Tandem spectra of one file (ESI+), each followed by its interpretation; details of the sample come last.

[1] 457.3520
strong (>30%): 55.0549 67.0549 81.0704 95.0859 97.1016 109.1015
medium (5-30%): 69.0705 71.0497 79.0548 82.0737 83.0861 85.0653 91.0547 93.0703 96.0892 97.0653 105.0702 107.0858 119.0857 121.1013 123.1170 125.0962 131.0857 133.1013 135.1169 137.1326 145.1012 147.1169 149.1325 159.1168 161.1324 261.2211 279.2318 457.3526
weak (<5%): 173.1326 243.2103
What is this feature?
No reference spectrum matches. No formula scored well. Low-mass fragments fit 161.1324 C12H17+, 149.1325 C11H17+, 137.1326 C10H17+, 125.0962 C8H13O+, 119.0857 C9H11+, 109.1015 C8H13+, 107.0858 C8H11+, 105.0702 C8H9+, 97.1016 C7H13+, 97.0653 C6H9O+, 95.0859 C7H11+, 93.0703 C7H9+, 91.0547 C7H7+, 85.0653 C5H9O+, 83.0861 C6H11+, 81.0704 C6H9+, 79.0548 C6H7+. Retention time: 7.2 min.

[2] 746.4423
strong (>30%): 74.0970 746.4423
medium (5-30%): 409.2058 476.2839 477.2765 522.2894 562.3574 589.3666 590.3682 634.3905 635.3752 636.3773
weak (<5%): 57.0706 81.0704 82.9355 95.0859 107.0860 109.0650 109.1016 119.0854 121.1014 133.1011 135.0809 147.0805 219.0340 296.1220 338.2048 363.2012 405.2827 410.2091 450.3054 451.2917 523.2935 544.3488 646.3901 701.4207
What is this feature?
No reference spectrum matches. No formula scored well. Mass differences fit CH3NO to 701.4207. Low-mass fragments fit 135.0809 C9H11O+, 119.0854 C9H11+, 109.1016 C8H13+, 109.0650 C7H9O+, 107.0860 C8H11+, 95.0859 C7H11+, 81.0704 C6H9+. Retention time: 7.2 min.

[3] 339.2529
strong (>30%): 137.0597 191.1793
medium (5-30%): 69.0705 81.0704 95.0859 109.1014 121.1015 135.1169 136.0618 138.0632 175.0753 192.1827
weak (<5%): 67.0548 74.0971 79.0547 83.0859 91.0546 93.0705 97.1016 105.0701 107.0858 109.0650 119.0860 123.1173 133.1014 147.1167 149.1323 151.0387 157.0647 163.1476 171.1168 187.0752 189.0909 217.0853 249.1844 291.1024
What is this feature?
Likely formula C20H34O4 ([M+H]+, ion C20H35O4+). Estimated probability 0.87. Retention time: 7.2 min.
Peak assignments: 191.1793 C14H23+; 175.0753 C11H11O2+; 137.0597 C8H9O2+; 109.1014 C8H13+; 107.0858 C8H11+; 95.0859 C7H11+; 93.0705 C7H9+; 81.0704 C6H9+; 69.0705 C5H9+

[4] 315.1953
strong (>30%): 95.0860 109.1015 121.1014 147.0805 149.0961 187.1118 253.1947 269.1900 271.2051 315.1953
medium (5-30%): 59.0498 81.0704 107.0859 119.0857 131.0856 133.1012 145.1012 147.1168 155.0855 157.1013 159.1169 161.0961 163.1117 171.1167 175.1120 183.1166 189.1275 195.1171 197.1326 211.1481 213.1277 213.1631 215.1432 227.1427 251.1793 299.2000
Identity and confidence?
[M+H]+ of C20H26O3; a weak lead is CC(C)c1ccc2c(c1)C(=O)CC1C(C)(C(=O)O)CCCC21C or something close to it. Estimated probability 0.53. Retention time: 7.3 min.
Peak assignments: 315.1953 C20H27O3+ precursor; 271.2051 C19H27O+; 269.1900 C19H25O+; 253.1947 C19H25+; 251.1793 C19H23+; 227.1427 C16H19O+; 215.1432 C15H19O+; 213.1631 C16H21+; 213.1277 C15H17O+; 211.1481 C16H19+; 197.1326 C15H17+; 195.1171 C15H15+; 189.1275 C13H17O+; 187.1118 C13H15O+; 183.1166 C14H15+; 175.1120 C12H15O+; 163.1117 C11H15O+; 161.0961 C11H13O+; 155.0855 C12H11+; 147.0805 C10H11O+; 119.0857 C9H11+; 109.1015 C8H13+; 107.0859 C8H11+; 95.0860 C7H11+; 81.0704 C6H9+; 59.0498 C3H7O+
Ranked candidates for C20H26O3 [M+H]+: CC(C)c1ccc2c(c1)C(=O)CC1C(C)(C(=O)O)CCCC21C 6%; CC(C)c1ccc2c(c1)C(=O)CC1C(C)(OC=O)CCCC21C 5%; C=C(CO)c1ccc2c(c1)CCC1C(C)(C(=O)O)CCCC21C 5%; something else 84%

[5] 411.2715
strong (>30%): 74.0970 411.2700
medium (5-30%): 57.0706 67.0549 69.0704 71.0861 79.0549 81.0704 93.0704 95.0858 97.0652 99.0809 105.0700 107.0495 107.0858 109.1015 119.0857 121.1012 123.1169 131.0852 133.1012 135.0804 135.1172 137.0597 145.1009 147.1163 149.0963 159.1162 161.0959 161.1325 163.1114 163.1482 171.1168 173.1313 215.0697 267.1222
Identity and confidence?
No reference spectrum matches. No formula scored well. Low-mass fragments fit 163.1482 C12H19+, 161.1325 C12H17+, 161.0959 C11H13O+, 135.0804 C9H11O+, 119.0857 C9H11+, 109.1015 C8H13+, 107.0858 C8H11+, 107.0495 C7H7O+, 105.0700 C8H9+, 99.0809 C6H11O+, 97.0652 C6H9O+, 95.0858 C7H11+, 93.0704 C7H9+, 81.0704 C6H9+, 71.0861 C5H11+, 69.0704 C5H9+. Retention time: 7.3 min.

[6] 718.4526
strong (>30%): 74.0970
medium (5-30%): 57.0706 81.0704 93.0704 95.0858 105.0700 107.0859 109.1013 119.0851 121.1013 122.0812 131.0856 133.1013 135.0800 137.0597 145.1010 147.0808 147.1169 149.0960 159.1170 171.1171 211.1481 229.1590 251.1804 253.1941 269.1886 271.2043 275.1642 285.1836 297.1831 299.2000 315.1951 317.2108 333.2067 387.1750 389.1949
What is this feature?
Best ion formula, uncertain: C40H64NO10+. Another ion of the same compound would help confirm this. Estimated probability 0.61. Retention time: 7.3 min.
Peak assignments: 387.1750 C29H23O+; 333.2067 C20H29O4+; 317.2108 C20H29O3+; 315.1951 C20H27O3+; 299.2000 C20H27O2+; 275.1642 C17H23O3+; 251.1804 C19H23+; 229.1590 C16H21O+; 211.1481 C16H19+; 147.0808 C10H11O+; 137.0597 C8H9O2+; 135.0800 C9H11O+; 122.0812 C4H12NO3+; 119.0851 C9H11+; 109.1013 C8H13+; 107.0859 C8H11+; 105.0700 C8H9+; 95.0858 C7H11+; 93.0704 C7H9+; 81.0704 C6H9+; 74.0970 C4H12N+; 57.0706 C4H9+

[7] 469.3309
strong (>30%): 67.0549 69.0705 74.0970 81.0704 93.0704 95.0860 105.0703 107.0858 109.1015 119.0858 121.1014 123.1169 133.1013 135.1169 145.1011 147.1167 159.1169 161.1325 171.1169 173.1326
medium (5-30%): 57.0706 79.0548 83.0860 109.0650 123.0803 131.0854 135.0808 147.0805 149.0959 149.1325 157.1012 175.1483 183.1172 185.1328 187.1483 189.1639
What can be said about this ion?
The ion is C30H45O4+. Class: Prenol lipids. Estimated probability 1.00. Retention time: 7.3 min.
Peak assignments: 189.1639 C14H21+; 187.1483 C14H19+; 185.1328 C14H17+; 183.1172 C14H15+; 175.1483 C13H19+; 161.1325 C12H17+; 149.1325 C11H17+; 147.0805 C10H11O+; 135.0808 C9H11O+; 123.0803 C8H11O+; 119.0858 C9H11+; 109.1015 C8H13+; 109.0650 C7H9O+; 107.0858 C8H11+; 105.0703 C8H9+; 95.0860 C7H11+; 93.0704 C7H9+; 83.0860 C6H11+; 81.0704 C6H9+; 79.0548 C6H7+; 69.0705 C5H9+; 67.0549 C5H7+; 57.0706 C4H9+

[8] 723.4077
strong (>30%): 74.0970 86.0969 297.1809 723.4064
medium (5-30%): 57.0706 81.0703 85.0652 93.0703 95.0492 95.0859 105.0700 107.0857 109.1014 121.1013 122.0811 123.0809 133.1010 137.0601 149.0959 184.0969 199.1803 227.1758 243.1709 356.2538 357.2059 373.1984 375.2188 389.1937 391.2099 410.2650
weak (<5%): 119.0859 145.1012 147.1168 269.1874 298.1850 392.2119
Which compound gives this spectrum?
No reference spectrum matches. No formula scored well. Low-mass fragments fit 137.0601 C8H9O2+, 123.0809 C8H11O+, 122.0811 C4H12NO3+, 109.1014 C8H13+, 107.0857 C8H11+, 105.0700 C8H9+, 95.0859 C7H11+, 95.0492 C6H7O+, 93.0703 C7H9+, 86.0969 C5H12N+, 85.0652 C5H9O+, 81.0703 C6H9+, 74.0970 C4H12N+. Retention time: 7.3 min.

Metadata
Source given for the study: environmental samples
MS platform: Q Exactive HF
Preparation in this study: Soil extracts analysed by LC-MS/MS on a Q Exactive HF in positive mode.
Method: positive mode LC-MS/MS, Q Exactive HF
Setting: forest
Material: forest soil
Title: Tuebingen Forest Soil Meta-Metabolome
Keywords: Soil, Meta-Metabolome
